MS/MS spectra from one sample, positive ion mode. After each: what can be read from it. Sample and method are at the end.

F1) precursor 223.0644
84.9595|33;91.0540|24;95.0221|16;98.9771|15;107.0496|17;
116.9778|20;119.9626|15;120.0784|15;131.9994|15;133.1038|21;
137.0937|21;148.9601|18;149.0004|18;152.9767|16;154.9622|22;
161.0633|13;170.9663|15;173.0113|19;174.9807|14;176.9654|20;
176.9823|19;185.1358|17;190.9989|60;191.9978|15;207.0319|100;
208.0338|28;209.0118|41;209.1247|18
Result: Best ion formula, uncertain: C9H19S3+. This scan alone may not settle the call. Much of the strong signal is not assigned to this ion. It comes off at 4.5 min.

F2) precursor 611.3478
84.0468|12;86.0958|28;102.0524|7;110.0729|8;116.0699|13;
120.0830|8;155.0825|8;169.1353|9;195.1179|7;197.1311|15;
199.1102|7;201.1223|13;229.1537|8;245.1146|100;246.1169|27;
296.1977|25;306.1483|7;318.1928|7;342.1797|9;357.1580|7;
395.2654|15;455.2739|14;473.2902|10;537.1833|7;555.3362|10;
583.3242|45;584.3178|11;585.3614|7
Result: Low-mass fragments fit 116.0699 C5H10NO2+, 86.0958 C5H12N+. It comes off at 3.2 min.

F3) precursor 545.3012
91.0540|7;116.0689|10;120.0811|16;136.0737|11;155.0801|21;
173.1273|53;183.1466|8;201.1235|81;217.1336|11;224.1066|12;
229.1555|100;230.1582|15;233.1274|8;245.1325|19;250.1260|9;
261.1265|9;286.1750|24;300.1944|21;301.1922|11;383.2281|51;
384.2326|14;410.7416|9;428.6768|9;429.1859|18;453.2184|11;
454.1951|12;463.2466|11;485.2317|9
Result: Low-mass fragments fit 120.0811 C8H10N+, 91.0540 C7H7+. It comes off at 3.4 min.

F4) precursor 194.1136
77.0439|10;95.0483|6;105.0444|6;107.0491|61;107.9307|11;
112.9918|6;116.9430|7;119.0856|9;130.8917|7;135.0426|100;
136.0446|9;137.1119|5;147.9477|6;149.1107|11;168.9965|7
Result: Low-mass fragments fit 119.0856 C9H11+. It comes off at 4.5 min.

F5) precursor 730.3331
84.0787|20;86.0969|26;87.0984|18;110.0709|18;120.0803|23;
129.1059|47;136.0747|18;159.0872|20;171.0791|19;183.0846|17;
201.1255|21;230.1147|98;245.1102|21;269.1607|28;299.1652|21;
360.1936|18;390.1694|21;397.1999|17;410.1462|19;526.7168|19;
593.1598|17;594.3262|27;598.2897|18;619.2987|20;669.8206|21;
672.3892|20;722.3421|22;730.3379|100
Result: Losses from the precursor: C5H8O4 to 598.2897. Low-mass fragments fit 120.0803 C8H10N+, 110.0709 C5H8N3+, 86.0969 C5H12N+. It comes off at 3.2 min.

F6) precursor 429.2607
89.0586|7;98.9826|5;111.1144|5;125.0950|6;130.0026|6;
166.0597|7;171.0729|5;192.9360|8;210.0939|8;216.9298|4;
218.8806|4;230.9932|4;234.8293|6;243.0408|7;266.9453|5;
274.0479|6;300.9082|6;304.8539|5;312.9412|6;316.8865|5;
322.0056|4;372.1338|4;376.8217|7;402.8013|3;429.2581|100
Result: Best ion formula, uncertain: C24H38NaO5+. This scan alone may not settle the call. It comes off at 4.5 min.

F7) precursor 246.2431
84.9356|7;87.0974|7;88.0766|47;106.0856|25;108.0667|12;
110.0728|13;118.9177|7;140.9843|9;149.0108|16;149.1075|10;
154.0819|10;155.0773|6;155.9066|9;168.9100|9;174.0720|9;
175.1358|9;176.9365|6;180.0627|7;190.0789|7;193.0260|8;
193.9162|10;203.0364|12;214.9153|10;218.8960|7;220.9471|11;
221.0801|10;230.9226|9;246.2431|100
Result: Best ion formula, uncertain: C14H32NO2+. It comes off at 3.6 min.

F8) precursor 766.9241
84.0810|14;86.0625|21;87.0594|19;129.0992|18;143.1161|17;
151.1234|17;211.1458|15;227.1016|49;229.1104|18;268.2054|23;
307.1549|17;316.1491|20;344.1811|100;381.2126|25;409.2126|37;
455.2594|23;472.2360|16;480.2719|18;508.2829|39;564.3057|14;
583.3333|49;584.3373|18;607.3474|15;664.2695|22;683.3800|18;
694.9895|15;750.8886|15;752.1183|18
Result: Low-mass fragments fit 151.1234 C9H15N2+, 84.0810 C5H10N+. It comes off at 3.8 min.

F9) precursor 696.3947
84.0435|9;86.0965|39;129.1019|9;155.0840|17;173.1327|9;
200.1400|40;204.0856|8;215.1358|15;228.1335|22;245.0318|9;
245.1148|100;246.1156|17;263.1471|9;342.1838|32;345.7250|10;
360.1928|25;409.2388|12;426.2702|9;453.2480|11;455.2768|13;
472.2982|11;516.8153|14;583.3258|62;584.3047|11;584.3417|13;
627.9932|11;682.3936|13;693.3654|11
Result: Low-mass fragments fit 173.1327 C13H17+, 86.0965 C5H12N+, 84.0435 C4H6NO+. It comes off at 3.5 min.

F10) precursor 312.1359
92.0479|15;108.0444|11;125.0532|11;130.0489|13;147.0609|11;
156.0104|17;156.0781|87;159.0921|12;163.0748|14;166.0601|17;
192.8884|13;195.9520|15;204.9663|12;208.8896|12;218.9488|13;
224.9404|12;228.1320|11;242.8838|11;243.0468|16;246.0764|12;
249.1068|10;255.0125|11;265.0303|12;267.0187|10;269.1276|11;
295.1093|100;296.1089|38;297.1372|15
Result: The ion is C17H18N3O3+. This scan alone may not settle the call. It comes off at 3.3 min.

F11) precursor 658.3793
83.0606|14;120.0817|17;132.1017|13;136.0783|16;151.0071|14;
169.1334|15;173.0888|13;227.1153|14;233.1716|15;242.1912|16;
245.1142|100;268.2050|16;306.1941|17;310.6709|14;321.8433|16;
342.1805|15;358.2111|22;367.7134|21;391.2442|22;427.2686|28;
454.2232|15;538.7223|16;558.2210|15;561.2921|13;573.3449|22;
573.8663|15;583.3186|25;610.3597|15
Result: Low-mass fragments fit 120.0817 C8H10N+, 83.0606 C4H7N2+. It comes off at 3.5 min.

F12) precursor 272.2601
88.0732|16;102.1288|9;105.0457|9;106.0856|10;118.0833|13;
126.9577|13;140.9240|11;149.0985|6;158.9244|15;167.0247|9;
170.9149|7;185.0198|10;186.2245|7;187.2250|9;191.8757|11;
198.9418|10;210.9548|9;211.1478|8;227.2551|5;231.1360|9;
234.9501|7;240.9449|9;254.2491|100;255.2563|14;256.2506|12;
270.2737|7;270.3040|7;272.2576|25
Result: The ion is C16H34NO2+. This scan alone may not settle the call. It comes off at 4.5 min.
Peak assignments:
272.2576: C16H34NO2+ precursor
254.2491: C16H32NO+ (H2O lost)
106.0856: C4H12NO2+

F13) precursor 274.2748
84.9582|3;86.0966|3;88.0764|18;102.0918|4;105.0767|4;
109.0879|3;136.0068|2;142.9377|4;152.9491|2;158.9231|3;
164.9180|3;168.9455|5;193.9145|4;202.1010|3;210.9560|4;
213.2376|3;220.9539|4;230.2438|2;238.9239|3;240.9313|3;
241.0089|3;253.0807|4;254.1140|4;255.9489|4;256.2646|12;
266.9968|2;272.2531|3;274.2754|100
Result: The ion is C16H36NO2+. It comes off at 4.3 min.

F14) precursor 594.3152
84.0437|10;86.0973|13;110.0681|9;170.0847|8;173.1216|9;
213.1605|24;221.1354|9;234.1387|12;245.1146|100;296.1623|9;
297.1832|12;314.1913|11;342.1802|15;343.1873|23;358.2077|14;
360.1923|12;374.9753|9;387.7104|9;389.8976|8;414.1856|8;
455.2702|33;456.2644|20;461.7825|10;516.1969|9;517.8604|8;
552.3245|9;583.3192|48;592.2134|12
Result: Low-mass fragments fit 86.0973 C5H12N+, 84.0437 C4H6NO+. It comes off at 3.4 min.

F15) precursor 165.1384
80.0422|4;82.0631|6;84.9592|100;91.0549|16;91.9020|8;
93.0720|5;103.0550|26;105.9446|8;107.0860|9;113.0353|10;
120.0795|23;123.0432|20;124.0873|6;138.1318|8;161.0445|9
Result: Losses from the precursor: C2H7N to 120.0795. Low-mass fragments fit 107.0860 C8H11+, 91.0549 C7H7+. It comes off at 4.5 min.

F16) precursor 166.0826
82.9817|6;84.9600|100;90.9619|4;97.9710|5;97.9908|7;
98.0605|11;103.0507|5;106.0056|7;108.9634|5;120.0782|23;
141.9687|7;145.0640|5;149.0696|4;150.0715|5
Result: Losses from the precursor: CH2O2 to 120.0782. Low-mass fragments fit 98.0605 C5H8NO+. It comes off at 4.3 min.

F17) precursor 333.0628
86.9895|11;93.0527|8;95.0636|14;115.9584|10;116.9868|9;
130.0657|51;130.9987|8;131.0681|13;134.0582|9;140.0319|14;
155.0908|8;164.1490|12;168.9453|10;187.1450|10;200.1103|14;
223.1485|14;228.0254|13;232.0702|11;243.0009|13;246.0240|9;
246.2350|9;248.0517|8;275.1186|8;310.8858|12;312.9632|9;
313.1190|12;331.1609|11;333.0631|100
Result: The ion is C12H14N4NaO4S+. This ion alone may not settle the call. It comes off at 3.4 min.

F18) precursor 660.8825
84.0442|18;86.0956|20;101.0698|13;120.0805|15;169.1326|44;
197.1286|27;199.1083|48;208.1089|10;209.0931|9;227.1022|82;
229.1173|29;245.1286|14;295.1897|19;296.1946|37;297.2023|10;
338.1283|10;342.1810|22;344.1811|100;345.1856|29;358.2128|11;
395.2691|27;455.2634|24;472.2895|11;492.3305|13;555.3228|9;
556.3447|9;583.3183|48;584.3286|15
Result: Low-mass fragments fit 120.0805 C8H10N+, 86.0956 C5H12N+, 84.0442 C4H6NO+. It comes off at 3.4 min.

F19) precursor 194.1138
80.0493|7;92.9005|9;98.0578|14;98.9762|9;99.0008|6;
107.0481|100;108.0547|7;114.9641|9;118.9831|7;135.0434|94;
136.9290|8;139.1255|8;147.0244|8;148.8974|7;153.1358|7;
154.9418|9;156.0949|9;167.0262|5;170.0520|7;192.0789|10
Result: No annotation. It comes off at 3.8 min.

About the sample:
Species: Lactobacillus gasseri
Acquired on: maXis
Material: bacterial culture
Medium: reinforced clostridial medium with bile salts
Strain: Lactobacillus gasseri EX336960VC15
Extract: methanol
Time: 72 h anaerobic incubation
Method: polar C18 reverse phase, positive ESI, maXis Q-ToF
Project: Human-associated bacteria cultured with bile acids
